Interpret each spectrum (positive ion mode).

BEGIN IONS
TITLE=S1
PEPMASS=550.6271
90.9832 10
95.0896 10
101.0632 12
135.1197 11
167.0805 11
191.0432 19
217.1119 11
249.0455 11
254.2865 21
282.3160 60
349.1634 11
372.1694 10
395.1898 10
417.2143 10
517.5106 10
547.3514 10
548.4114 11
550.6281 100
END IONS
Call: Best ion formula, uncertain: C38H80N+. Much of the strong signal is not assigned to this ion. Observed at 766 s.

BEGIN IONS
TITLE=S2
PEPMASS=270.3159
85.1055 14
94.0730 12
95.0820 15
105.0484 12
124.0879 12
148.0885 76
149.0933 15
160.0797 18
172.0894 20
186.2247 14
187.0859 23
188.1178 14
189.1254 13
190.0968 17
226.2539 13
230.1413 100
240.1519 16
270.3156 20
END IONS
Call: Best ion formula, uncertain: C18H40N+. Much of the strong signal is not assigned to this ion. Observed at 789 s.

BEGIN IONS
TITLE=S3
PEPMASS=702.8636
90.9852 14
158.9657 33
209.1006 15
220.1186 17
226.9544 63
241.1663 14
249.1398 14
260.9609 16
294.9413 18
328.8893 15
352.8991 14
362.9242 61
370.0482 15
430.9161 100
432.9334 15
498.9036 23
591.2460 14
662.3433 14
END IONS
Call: Reads as salt cluster ion (C10H6O16F6Na9+). A better scan would help confirm this. Observed at 792 s.

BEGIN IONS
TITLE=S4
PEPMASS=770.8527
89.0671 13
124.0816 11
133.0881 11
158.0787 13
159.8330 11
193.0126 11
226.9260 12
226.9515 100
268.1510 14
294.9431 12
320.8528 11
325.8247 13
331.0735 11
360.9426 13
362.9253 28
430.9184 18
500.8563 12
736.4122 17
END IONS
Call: Reads as salt cluster ion (C11H7O18F6Na10+). A better scan would help confirm this. Observed at 793 s.

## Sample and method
Organism: Mus musculus
Mass spectrometer: maXis
Genotype: germ free
Extract: ethanol-water (9:1)
Health: healthy
Sex: female
Method: extraction ethanol-water (9:1); C18 positive ESI
Study: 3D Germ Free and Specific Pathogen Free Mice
Keywords: mouse
